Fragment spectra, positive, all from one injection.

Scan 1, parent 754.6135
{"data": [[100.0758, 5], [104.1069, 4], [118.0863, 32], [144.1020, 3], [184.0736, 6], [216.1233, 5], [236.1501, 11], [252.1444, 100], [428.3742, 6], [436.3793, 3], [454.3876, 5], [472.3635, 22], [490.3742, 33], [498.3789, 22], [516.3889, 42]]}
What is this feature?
Low-mass fragments fit 118.0863 C5H12NO2+. Tentative formulas, best first: C44H85NO6P+ (score 0.34, explains 100%); C44H84NO8+ (score 0.14, explains 100%). RT 10.6 min.

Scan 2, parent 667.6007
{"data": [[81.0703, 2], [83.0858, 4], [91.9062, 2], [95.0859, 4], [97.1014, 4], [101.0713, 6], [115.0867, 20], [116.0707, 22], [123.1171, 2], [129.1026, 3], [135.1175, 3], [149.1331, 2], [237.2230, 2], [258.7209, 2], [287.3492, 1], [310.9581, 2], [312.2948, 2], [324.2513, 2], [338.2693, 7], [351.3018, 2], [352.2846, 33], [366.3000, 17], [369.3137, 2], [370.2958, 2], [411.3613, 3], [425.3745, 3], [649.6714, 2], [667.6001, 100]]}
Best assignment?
Tentative composition C40H79N2O5+. (p = 0.56). RT 10.6 min.
Fragment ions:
- 667.6001 precursor
- 425.3745 C25H49N2O3+
- 411.3613 C24H47N2O3+
- 370.2958 C21H40NO4+
- 369.3137 C21H41N2O3+
- 366.3000 C22H40NO3+
- 352.2846 C21H38NO3+
- 338.2693 C20H36NO3+
- 324.2513 C19H34NO3+
- 237.2230 C16H29O+
- 149.1331 C11H17+
- 135.1175 C10H15+
- 129.1026 C6H13N2O+
- 123.1171 C9H15+
- 116.0707 C5H10NO2+
- 115.0867 C5H11N2O+
- 101.0713 C4H9N2O+
- 97.1014 C7H13+
- 95.0859 C7H11+
- 83.0858 C6H11+
- 81.0703 C6H9+

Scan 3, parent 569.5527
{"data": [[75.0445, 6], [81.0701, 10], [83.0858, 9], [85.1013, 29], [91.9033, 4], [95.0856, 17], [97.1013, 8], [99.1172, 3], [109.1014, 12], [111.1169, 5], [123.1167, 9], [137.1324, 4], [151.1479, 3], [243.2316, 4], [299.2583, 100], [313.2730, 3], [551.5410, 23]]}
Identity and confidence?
Tentative composition C36H73O4+. Likely class: Glycerolipids. (p = 0.81). RT 10.6 min.
Fragment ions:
- 551.5410 C36H71O3+
- 299.2583 C18H35O3+
- 123.1167 C9H15+
- 111.1169 C8H15+
- 109.1014 C8H13+
- 97.1013 C7H13+
- 95.0856 C7H11+
- 85.1013 C6H13+
- 83.0858 C6H11+
- 81.0701 C6H9+
- 75.0445 C3H7O2+

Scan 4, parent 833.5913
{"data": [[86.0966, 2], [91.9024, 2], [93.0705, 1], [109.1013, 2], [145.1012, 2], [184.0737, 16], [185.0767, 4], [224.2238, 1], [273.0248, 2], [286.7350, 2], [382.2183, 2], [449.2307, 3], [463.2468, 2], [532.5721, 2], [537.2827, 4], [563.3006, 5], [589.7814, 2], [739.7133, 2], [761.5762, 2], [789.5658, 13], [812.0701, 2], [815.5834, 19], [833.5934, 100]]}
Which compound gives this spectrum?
Precursor loses H2O to 815.5834. Low-mass fragments fit 93.0705 C7H9+, 86.0966 C5H12N+. RT 10.6 min.

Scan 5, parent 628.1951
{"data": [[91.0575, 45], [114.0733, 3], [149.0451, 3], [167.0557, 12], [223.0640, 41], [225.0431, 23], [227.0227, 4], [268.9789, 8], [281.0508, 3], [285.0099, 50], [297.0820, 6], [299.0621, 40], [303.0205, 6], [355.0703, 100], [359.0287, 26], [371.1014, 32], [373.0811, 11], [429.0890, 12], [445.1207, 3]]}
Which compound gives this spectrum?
Likely siloxane background ion. (p = 0.95). RT 10.6 min.

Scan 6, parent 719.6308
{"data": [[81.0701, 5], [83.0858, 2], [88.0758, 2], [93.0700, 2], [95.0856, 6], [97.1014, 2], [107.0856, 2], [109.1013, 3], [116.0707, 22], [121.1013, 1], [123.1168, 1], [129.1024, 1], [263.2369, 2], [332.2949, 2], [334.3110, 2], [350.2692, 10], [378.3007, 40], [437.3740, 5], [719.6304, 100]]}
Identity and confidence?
Tentative composition C44H83N2O5+. (p = 0.52). RT 10.7 min.
Fragment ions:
- 719.6304 precursor
- 437.3740 C26H49N2O3+
- 378.3007 C23H40NO3+
- 350.2692 C21H36NO3+
- 334.3110 C22H40NO+
- 332.2949 C22H38NO+
- 263.2369 C18H31O+
- 116.0707 C5H10NO2+
- 109.1013 C8H13+
- 97.1014 C7H13+
- 95.0856 C7H11+
- 93.0700 C7H9+
- 88.0758 C4H10NO+
- 83.0858 C6H11+
- 81.0701 C6H9+

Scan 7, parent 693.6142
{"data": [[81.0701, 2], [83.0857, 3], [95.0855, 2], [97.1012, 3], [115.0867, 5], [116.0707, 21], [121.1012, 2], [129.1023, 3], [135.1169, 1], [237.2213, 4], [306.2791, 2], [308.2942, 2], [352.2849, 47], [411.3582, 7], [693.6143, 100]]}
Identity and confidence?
Ion C42H81N2O5+, likely [M+H]+ of C42H80N2O5; structure open. Likely class: Carboxylic acids and derivatives. A better scan would help confirm this. (p = 0.78). RT 10.7 min.
Fragment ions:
- 693.6143 precursor
- 411.3582 C24H47N2O3+
- 352.2849 C21H38NO3+
- 306.2791 C20H36NO+
- 237.2213 C16H29O+
- 129.1023 C6H13N2O+
- 121.1012 C9H13+
- 116.0707 C5H10NO2+
- 115.0867 C5H11N2O+
- 97.1012 C7H13+
- 95.0855 C7H11+
- 83.0857 C6H11+
- 81.0701 C6H9+
Candidates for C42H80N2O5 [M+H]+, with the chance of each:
- CCCCCCCCC=CCCCCCCCC(=O)OC(CCCCCCCCCC)CCCCCCCC(=O)NC(CCCN)C(=O)O 10%
- CCCCCCCCC=CCCCCCCCC(=O)OC(CCCCCCCCCCCCCCCC)CC(=O)NC(CCCN)C(=O)O (in silico) 5%
- CCCCCCCCCCCCCCCC(CC(=O)NC(CCCN)C(=O)O)OC(=O)CCCCCCCCCC1CC1CCCCCC 3%
- something else 82%

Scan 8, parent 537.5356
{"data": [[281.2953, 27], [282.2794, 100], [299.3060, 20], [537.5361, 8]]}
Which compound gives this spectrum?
[M+H]+ of C34H68N2O2; probably N-[2-(hexadecanoylamino)ethyl]hexadecanamide, CCCCCCCCCCCCCCCC(=O)NCCNC(=O)CCCCCCCCCCCCCCC or a near isomer. Likely class: Fatty Acyls. (p = 0.73). RT 10.8 min.
Fragment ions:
- 537.5361 precursor
- 299.3060 C18H39N2O+
- 282.2794 C18H36NO+
- 281.2953 C18H37N2+
Candidates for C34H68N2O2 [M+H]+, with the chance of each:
- N-[2-(hexadecanoylamino)ethyl]hexadecanamide, CCCCCCCCCCCCCCCC(=O)NCCNC(=O)CCCCCCCCCCCCCCC 73%
- 2-hexyl-N-[2-(2-hexyldecanoylamino)ethyl]decanamide, CCCCCCCCC(CCCCCC)C(=O)NCCNC(=O)C(CCCCCC)CCCCCCCC 4%
- something else 23%

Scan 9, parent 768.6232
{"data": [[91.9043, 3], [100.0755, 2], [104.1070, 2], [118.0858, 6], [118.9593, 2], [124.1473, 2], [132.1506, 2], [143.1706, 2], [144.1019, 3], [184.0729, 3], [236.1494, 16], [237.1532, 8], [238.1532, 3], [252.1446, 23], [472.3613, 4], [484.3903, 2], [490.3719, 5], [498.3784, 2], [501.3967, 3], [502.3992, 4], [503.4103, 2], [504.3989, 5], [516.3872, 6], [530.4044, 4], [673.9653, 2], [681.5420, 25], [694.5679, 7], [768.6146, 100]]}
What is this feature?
Low-mass fragments fit 132.1506 C6H18N3+, 118.0858 C5H12NO2+, 104.1070 C5H14NO+. RT 10.8 min.

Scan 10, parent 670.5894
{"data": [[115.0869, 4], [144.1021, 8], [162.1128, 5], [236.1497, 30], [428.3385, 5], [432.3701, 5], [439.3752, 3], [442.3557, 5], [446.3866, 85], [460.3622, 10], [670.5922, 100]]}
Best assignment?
Tentative composition C40H80NO6+. (p = 0.89). RT 10.8 min.
Fragment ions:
- 670.5922 precursor
- 460.3622 C25H50NO6+
- 446.3866 C25H52NO5+
- 442.3557 C25H48NO5+
- 432.3701 C24H50NO5+
- 428.3385 C24H46NO5+
- 236.1497 C10H22NO5+
- 162.1128 C7H16NO3+
- 144.1021 C7H14NO2+

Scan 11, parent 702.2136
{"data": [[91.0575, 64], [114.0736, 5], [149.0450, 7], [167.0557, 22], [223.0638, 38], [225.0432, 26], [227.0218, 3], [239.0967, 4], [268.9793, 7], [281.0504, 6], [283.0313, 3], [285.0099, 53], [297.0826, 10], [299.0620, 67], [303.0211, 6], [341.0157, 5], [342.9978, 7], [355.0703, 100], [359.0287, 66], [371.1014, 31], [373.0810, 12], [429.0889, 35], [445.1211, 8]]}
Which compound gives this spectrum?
Likely siloxane background ion. (p = 0.95). RT 10.9 min.

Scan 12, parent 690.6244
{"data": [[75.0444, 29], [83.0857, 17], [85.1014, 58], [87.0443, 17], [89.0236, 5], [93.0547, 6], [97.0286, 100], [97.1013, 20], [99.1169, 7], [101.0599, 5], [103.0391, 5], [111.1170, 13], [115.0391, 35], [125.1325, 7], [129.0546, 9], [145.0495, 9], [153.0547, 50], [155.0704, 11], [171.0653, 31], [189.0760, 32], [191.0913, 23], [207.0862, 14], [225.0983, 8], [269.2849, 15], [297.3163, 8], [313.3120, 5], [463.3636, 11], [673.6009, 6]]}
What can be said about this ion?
Low-mass fragments fit 125.1325 C9H17+, 111.1170 C8H15+, 99.1169 C7H15+, 97.1013 C7H13+, 93.0547 C3H9O3+, 87.0443 C4H7O2+, 85.1014 C6H13+, 83.0857 C6H11+, 75.0444 C3H7O2+. RT 10.9 min.

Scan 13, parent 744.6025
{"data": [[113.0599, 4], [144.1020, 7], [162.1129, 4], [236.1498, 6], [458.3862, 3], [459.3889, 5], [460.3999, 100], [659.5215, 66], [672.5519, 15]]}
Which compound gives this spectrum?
Tentative formulas, best first: C42H82NO9+ (score 0.42, explains 91%). RT 11.0 min.

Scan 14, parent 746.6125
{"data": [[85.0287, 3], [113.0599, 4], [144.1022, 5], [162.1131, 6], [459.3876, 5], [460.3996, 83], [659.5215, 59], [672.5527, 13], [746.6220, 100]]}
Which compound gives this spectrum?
Tentative formulas, best first: C42H85NO7P+ (score 0.13, explains 98%). RT 11.1 min.

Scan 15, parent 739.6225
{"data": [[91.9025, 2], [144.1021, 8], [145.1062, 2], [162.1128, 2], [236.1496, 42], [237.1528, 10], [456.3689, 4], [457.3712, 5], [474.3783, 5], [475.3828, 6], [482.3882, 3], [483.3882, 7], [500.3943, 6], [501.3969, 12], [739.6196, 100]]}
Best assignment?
Tentative composition C43H83N2O7+. Another ion of the same compound would help confirm this. (p = 0.58). RT 11.1 min.
Fragment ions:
- 739.6196 precursor
- 500.3943 C28H54NO6+
- 482.3882 C28H52NO5+
- 474.3783 C26H52NO6+
- 456.3689 C26H50NO5+
- 236.1496 C10H22NO5+
- 162.1128 C7H16NO3+
- 144.1021 C7H14NO2+

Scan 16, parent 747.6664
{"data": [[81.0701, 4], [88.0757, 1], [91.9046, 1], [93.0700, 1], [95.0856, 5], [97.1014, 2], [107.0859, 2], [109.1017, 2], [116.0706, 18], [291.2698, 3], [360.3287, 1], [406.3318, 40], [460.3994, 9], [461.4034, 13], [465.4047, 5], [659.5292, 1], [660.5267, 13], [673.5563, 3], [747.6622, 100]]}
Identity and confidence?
Low-mass fragments fit 116.0706 C5H10NO2+, 109.1017 C8H13+. RT 11.2 min.

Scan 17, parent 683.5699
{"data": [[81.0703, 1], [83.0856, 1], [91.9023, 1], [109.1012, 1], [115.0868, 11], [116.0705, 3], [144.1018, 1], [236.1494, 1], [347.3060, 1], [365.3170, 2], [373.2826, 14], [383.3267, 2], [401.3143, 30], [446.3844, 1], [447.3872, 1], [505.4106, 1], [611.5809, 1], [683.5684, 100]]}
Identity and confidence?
Ion C41H76N2NaO4+, likely [M+Na]+ of C41H76N2O4; structure open. Another ion of the same compound would help confirm this. (p = 0.74). RT 11.3 min.
Fragment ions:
- 683.5684 precursor
- 144.1018 C7H14NO2+
- 116.0705 C5H10NO2+
- 115.0868 C5H11N2O+

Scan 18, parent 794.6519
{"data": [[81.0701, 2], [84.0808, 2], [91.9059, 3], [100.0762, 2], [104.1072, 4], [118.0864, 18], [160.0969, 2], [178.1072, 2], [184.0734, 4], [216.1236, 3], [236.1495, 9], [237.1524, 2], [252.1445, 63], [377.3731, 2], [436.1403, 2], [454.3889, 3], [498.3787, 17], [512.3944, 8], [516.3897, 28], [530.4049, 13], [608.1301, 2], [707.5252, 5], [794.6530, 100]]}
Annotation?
Tentative composition C47H88NO8+. (p = 0.56). RT 11.3 min.
Fragment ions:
- 794.6530 precursor
- 530.4049 C29H56NO7+
- 516.3897 C28H54NO7+
- 512.3944 C29H54NO6+
- 498.3787 C28H52NO6+
- 454.3889 C27H52NO4+
- 252.1445 C10H22NO6+
- 236.1495 C10H22NO5+
- 216.1236 C10H18NO4+
- 118.0864 C5H12NO2+
- 104.1072 C5H14NO+

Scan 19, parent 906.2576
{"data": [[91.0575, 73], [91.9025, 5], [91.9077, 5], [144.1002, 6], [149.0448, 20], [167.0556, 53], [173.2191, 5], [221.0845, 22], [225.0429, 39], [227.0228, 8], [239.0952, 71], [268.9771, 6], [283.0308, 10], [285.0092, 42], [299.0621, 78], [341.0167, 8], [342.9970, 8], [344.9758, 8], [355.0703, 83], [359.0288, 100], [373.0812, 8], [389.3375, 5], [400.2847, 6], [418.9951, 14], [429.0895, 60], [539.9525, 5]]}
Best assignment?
Likely siloxane background ion. (p = 0.95). RT 11.4 min.

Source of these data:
Instrument: Q Exactive
Sample: run type: blank
Study: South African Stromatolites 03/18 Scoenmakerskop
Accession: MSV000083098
